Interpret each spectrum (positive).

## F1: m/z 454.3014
70.0642 79
71.0685 18
72.0791 9
84.0800 15 C5H10N+
86.0958 53 C5H12N+
87.0997 10
106.0552 15
108.0802 14 C7H10N+
108.0931 12
110.0695 15
120.0812 35 C8H10N+
121.0863 13
126.0618 14
130.0500 12 C5H8NO3+
130.0859 29 C6H12NO2+
131.0551 16
146.0430 12
166.0854 19 C7H10N4O+•
173.0904 13
183.1484 100
185.1556 14
211.1455 32
224.1582 11
226.1525 13
243.0062 9
244.1651 52 C11H22N3O3+
245.1691 19
247.0719 15 C12H11N2O4+
251.1509 12 C12H19N4O2+
255.0979 20 C11H15N2O5+
273.1073 16 C9H15N5O5+•
289.1367 10
341.2204 63
342.2199 27
436.2878 12
454.3016 15 precursor
-> Best ion formula, uncertain: C22H40N5O5+. Estimated probability 0.58. Eluted at 224 s.

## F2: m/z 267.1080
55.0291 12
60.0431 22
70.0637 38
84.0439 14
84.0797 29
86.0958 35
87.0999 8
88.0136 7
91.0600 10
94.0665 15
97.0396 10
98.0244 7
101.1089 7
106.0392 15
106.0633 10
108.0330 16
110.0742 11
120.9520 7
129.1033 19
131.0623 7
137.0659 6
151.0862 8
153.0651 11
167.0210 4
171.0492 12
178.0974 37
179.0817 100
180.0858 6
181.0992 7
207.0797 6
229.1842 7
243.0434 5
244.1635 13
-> Low-mass fragments fit 98.0244 C4H4NO2+, 97.0396 C4H5N2O+, 86.0958 C5H12N+, 84.0439 C4H6NO+, 55.0291 C2H3N2+. Often a marker: 86.0958 (leucine or isoleucine immonium); isomers are possible. Formula: undetermined. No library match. Eluted at 258 s.

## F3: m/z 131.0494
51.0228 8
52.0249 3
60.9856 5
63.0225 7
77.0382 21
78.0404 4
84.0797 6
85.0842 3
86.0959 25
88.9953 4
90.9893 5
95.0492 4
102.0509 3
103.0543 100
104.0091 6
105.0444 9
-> Mass differences fit CO to 103.0543. Low-mass fragments fit 103.0543 C8H7+, 77.0382 C6H5+, 63.0225 C5H3+, 51.0228 C4H3+. Formula: undetermined. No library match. Eluted at 227 s.

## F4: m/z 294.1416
55.0543 9
70.0654 14 C4H8N+ pyrrolinium (proline/pyrrolidine immonium)
71.0479 6
72.0814 17 C4H10N+
84.0448 18 C4H6NO+
84.0802 12
86.0967 7
97.0284 35
107.0501 27
110.0340 11
112.0511 79 C4H6N3O+
112.0868 7 C5H10N3+
113.0529 9
116.0719 7
117.0778 7
119.0520 6
120.0641 7
129.1009 11
135.0296 17 C5H3N4O+
136.0766 8
137.0796 19
138.0778 7 C5H8N5+
140.0676 13
152.0571 100 C5H6N5O+
154.0672 6
169.0586 10
177.0633 12
189.0529 7 C7H5N6O+
195.0737 34
196.0789 7
206.0517 8
220.0848 8
248.1120 33 C9H12N8O+•
257.1362 9
271.1420 10
294.1424 16 precursor
-> Likely NNC(=O)c1nnn(-c2nonc2N)c1CN1CCCC1 (C10H15N9O2, [M+H]+). Estimated probability 0.71. Eluted at 265 s.
Ranked candidates for C10H15N9O2 [M+H]+: NNC(=O)c1nnn(-c2nonc2N)c1CN1CCCC1 71%; something else 29%

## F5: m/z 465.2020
56.0489 100 C3H6N+
67.0524 25
69.0332 17 C4H5O+
70.0663 14
74.0596 79 C3H8NO+
84.0442 27 C4H6NO+
84.0793 32
86.0963 12 C5H12N+
96.0419 13
97.0316 14
98.0595 23 C5H8NO+
112.0760 13 C6H10NO+
116.0718 25
120.0475 20 C4H10NOS+
123.0567 13
130.0501 17 C5H8NO3+
130.0851 25
140.0717 14 C7H10NO2+
148.0430 32 C5H10NO2S+
156.1009 13
157.0977 17 C7H13N2O2+
188.1099 11 C9H18NOS+
199.1067 34
214.0515 17
217.0867 19 C13H13O3+
225.0867 12 C10H13N2O4+
246.0798 18 C10H16NO4S+
253.0788 13
263.1056 74 C10H19N2O4S+
272.1562 15
288.1189 13 C11H18N3O6+
295.1280 18 C14H19N2O5+
384.1957 12
394.1200 12
401.2039 18 C17H29N4O7+ loss of CH4OS
403.2073 13 C18H31N2O8+ loss of H2N2S
-> Ion C18H33N4O8S+, likely [M+H]+ of C18H32N4O8S; structure open. A better scan would help confirm this. Estimated probability 0.88. Eluted at 274 s.
Ranked candidates for C18H32N4O8S [M+H]+: CC(O)C(N)C(=O)NC(C(=O)NC(CCS(C)=O)C(=O)N1CCCC1C(=O)O)C(C)O (in silico) 11%; something else 89%

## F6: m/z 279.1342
70.0645 100 C4H8N+
72.0795 4
84.0810 4
85.0394 12 C3H5N2O+
107.0497 10 C7H7O+
146.0607 7 C9H8NO+
163.0871 4
191.0838 7
219.0746 4
261.0886 9
-> Tentatively prolyltyrosine, O=C(O)C(Cc1ccc(O)cc1)NC(=O)C1CCCN1 or a related isomer (C14H18N2O4, [M+H]+). Estimated probability 0.61. Eluted at 263 s.
Ranked candidates for C14H18N2O4 [M+H]+: prolyltyrosine, O=C(O)C(Cc1ccc(O)cc1)NC(=O)C1CCCN1 61%; something else 39%

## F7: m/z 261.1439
45.0527 6
56.0490 30 C3H6N+
60.9865 7
68.0476 4
69.0684 7
70.0633 5
72.0449 4 C3H6NO+
84.0434 100
84.0807 12 C5H10N+
85.0472 9
86.0959 60 C5H12N+
87.1005 10
91.0553 7 C7H7+
93.0434 4
93.0565 3
94.0649 3
102.0553 28 C4H8NO2+
110.0755 9
111.0699 4
129.0667 19 C5H9N2O2+
130.0519 6
132.1015 55 C6H14NO2+
133.0522 6
144.0794 5
146.0580 5
157.0789 4
158.0601 7 C10H8NO+
183.1015 7 C10H15O3+ loss of CH6N2O2
197.1270 47
197.2277 4
198.1339 7
203.0817 4
210.9268 6
213.1212 5
215.1407 9
217.1122 5
-> Ion C11H21N2O5+, likely [M+H]+ of C11H20N2O5; structure open. Class: Carboxylic acids and derivatives. A better scan would help confirm this. Estimated probability 0.82. Eluted at 261 s.
Ranked candidates for C11H20N2O5 [M+H]+: gamma-Glu-Ile, CCC(C)C(NC(=O)CCC(N)C(=O)O)C(=O)O 8%; Glu-Leu, CC(C)CC(NC(=O)C(N)CCC(=O)O)C(=O)O 7%; gamma-Glutamylleucine, CC(C)CC(NC(=O)CCC(N)C(=O)O)C(=O)O 6%; 2-[[(4S)-4-amino-4-carboxybutanoyl]amino]hexanoic acid, CCCCC(NC(=O)CCC(N)C(=O)O)C(=O)O 3%; something else 76%

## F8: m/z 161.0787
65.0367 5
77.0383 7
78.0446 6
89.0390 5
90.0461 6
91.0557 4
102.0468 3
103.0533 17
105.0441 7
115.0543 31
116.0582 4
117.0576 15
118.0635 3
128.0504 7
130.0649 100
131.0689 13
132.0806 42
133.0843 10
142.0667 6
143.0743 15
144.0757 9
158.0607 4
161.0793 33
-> Ion C10H10NO+, likely [M+H]+ of C10H9NO; structure open. The selected precursor is its M+1 isotope peak. Estimated probability 0.79. Eluted at 270 s.

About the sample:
Organism or sample type: Pseudomonas aeruginosa
Acquired on: timsTOF Pro
Preparation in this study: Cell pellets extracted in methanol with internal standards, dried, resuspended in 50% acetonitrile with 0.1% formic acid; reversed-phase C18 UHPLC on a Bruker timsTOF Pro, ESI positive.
Extract: methanol
Time: grown to OD600 about 2
Method: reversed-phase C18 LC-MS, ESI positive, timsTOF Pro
Strain: isolate Psae1439
Medium: LB medium
Material: bacterial cell pellet
Data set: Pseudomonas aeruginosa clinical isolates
